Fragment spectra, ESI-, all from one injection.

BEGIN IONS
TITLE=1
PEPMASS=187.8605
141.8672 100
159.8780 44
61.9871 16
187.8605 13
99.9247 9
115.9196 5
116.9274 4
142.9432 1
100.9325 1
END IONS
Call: Likely inorganic or metal-containing ion. Retention time: 897 s. Collision energy 30.

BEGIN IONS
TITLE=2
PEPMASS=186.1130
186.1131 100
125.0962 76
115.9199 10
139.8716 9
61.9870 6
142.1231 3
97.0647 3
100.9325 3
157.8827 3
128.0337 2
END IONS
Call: [M-H]- of C9H17NO3; best candidate, uncertain: 9-amino-9-oxononanoic acid, NC(=O)CCCCCCCC(=O)O. Retention time: 898 s. Collision energy 30.
Assigned peaks: 186.1131 = precursor | 142.1231 = C8H16NO- (CO2 lost) | 125.0962 = C8H13O- (CH3NO2 lost) | 97.0647 = C6H9O- (C3H7NO2 lost)
Candidates for C9H17NO3 [M-H]-, with the chance of each: 9-amino-9-oxononanoic acid, NC(=O)CCCCCCCC(=O)O, p=59% | 3-(2-amino-2-oxoethyl)-5-methylhexanoic acid, CC(C)CC(CC(N)=O)CC(=O)O, p=4% | other, p=37%

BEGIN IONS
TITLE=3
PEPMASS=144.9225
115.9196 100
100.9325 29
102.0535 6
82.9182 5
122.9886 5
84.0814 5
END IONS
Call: Likely inorganic or metal-containing ion. A better scan would help confirm this. Retention time: 899 s. Collision energy 30.

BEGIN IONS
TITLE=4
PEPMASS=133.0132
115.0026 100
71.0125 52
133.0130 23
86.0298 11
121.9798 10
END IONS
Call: Ion formula C4H5O5-; adduct and structure open. A better scan would help confirm this. Retention time: 900 s. Collision energy 30.
Assigned peaks: 133.0130 = precursor | 115.0026 = C4H3O4- (H2O lost) | 71.0125 = C3H3O2- (CH2O3 lost)

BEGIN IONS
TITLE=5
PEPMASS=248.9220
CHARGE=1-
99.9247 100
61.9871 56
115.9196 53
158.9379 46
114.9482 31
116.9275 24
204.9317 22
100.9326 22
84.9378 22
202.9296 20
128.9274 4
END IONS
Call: Likely inorganic or metal-containing ion. Retention time: 894 s. Collision energy 30.

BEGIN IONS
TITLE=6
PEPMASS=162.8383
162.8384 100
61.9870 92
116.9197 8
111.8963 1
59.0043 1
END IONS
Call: Likely inorganic or metal-containing ion. The spectrum may be mixed. Retention time: 898 s. Collision energy 30.

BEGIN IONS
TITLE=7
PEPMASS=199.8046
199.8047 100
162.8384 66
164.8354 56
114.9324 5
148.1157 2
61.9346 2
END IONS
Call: Likely inorganic or metal-containing ion. Retention time: 897 s. Collision energy 30.

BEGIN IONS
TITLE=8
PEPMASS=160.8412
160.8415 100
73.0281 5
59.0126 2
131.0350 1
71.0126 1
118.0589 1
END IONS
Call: Unknown. Retention time: 900 s. Collision energy 30.

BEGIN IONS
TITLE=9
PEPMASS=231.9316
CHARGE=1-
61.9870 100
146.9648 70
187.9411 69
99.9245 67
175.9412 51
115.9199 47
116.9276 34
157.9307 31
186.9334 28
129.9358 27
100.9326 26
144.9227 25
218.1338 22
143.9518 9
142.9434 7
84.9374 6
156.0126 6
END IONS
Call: Likely inorganic or metal-containing ion. Retention time: 899 s. Collision energy 30.

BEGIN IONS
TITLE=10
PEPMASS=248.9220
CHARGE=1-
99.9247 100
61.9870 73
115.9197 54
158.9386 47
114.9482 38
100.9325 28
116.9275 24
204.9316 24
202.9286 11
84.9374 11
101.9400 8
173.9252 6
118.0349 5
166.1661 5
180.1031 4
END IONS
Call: Likely inorganic or metal-containing ion. Retention time: 898 s. Collision energy 30.

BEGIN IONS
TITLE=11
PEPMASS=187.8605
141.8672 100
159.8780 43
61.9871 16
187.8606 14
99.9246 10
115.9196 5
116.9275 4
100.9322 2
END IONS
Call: Likely inorganic or metal-containing ion. Retention time: 894 s. Collision energy 30.

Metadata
Sample origin: Arabidopsis thaliana
Mass spectrometer: Thermo Q Exactive HF hybrid Orbitrap
Material: plant tissue
Method: HILIC amide, negative mode
Data set: Arabidopsis Nit1 knockout metabolomics
